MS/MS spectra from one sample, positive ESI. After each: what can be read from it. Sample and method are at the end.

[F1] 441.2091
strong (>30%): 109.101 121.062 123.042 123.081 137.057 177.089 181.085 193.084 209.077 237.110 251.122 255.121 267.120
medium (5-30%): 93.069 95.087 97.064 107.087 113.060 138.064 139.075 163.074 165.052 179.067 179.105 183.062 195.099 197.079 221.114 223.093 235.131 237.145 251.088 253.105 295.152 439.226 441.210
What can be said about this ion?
Likely formula C20H34O9 ([M+Na]+, ion C20H34NaO9+). A better scan would help confirm this. Eluted at 571 s.
Peak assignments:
441.210 = C20H34NaO9+ precursor
295.152 = C14H24NaO5+ (loss of C6H10O4)
255.121 = C11H20NaO5+ (loss of C9H14O4)
253.105 = C11H18NaO5+ (loss of C9H16O4)
251.088 = C11H16NaO5+ (loss of C9H18O4)
237.110 = C11H18NaO4+
235.131 = C12H20NaO3+
221.114 = C11H18NaO3+
197.079 = C8H14NaO4+
195.099 = C9H16NaO3+
193.084 = C9H14NaO3+
181.085 = C8H14NaO3+
179.105 = C9H16NaO2+
179.067 = C8H12NaO3+
177.089 = C9H14NaO2+
165.052 = C7H10NaO3+
163.074 = C8H12NaO2+
139.075 = C8H11O2+
137.057 = C6H10NaO2+
123.081 = C8H11O+
123.042 = C5H8NaO2+
121.062 = C6H10NaO+
113.060 = C6H9O2+
109.101 = C8H13+
107.087 = C8H11+
97.064 = C6H9O+
95.087 = C7H11+
93.069 = C7H9+

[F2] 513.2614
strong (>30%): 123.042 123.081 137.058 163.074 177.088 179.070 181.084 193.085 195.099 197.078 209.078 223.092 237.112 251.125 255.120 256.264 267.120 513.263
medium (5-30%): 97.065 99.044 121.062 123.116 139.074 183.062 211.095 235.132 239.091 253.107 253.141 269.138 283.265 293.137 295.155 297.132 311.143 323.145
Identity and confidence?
Low-mass fragments fit 99.044 C5H7O2+, 97.065 C6H9O+. Formula: undetermined. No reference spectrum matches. Eluted at 587 s.

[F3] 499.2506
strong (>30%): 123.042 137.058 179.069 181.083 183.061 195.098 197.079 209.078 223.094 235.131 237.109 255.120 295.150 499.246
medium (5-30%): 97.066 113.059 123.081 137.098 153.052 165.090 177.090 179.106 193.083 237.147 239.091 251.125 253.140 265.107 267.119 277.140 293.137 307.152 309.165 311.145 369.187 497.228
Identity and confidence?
Low-mass fragments fit 123.081 C8H11O+. Formula: undetermined. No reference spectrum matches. Eluted at 570 s.

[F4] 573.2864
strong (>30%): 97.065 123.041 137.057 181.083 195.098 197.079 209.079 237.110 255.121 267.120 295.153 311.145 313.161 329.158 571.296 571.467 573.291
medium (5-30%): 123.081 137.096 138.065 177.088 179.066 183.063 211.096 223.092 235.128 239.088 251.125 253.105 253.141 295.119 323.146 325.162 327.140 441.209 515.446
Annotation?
Low-mass fragments fit 137.096 C9H13O+, 123.081 C8H11O+, 97.065 C6H9O+. Formula: undetermined. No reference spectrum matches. Eluted at 583 s.

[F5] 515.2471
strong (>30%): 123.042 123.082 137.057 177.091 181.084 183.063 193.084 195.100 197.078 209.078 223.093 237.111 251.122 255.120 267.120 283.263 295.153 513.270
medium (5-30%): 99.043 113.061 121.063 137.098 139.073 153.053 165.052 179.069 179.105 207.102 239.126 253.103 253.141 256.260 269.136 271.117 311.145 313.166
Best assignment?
Ion formula probably C21H35N6O9+. The call may need more than this one scan. Eluted at 582 s.
Peak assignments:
313.166 = C16H25O6+
311.145 = C11H23N2O8+
295.153 = C14H21N3O4+•
271.117 = C11H17N3O5+•
269.136 = C10H17N6O3+
267.120 = C10H15N6O3+
255.120 = C9H15N6O3+
253.141 = C10H17N6O2+
253.103 = C8H17N2O7+
239.126 = C9H15N6O2+
237.111 = C9H13N6O2+
223.093 = C7H15N2O6+
207.102 = C12H15O3+
197.078 = C6H9N6O2+
195.100 = C7H11N6O+
193.084 = C7H9N6O+
181.084 = C6H9N6O+
179.105 = C9H13N3O+•
179.069 = C6H7N6O+
177.091 = C11H13O2+
121.063 = C6H7N3+•
113.061 = C6H9O2+
99.043 = C5H7O2+

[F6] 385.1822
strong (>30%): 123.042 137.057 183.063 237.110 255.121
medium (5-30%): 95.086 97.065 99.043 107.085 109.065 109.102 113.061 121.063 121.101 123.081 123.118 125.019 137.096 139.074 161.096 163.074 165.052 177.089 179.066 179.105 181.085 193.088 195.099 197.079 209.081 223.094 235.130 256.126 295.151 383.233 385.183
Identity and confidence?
Low-mass fragments fit 161.096 C11H13O+, 137.096 C9H13O+, 109.102 C8H13+, 109.065 C7H9O+, 107.085 C8H11+, 95.086 C7H11+. Formula: undetermined. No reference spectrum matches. Eluted at 583 s.

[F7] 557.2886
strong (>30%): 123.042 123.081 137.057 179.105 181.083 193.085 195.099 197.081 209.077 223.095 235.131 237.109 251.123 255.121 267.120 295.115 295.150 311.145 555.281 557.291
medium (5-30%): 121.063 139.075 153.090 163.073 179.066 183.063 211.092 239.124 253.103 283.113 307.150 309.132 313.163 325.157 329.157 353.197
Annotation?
Low-mass fragments fit 123.081 C8H11O+. Formula: undetermined. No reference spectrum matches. Eluted at 568 s.

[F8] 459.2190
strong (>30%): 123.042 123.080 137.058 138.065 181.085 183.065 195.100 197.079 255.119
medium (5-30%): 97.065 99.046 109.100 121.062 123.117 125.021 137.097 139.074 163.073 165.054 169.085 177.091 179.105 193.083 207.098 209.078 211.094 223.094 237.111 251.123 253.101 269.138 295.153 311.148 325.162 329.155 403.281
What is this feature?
Probably not a sample metabolite as such: magnesium adduct ion, MgC16H38N3O8Cl+. Eluted at 587 s.

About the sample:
Sample origin: Homo sapiens
MS platform: maXis
Method: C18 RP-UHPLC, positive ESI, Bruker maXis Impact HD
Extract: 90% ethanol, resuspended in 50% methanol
Material: feces (swab extract)
Data set: feeding study
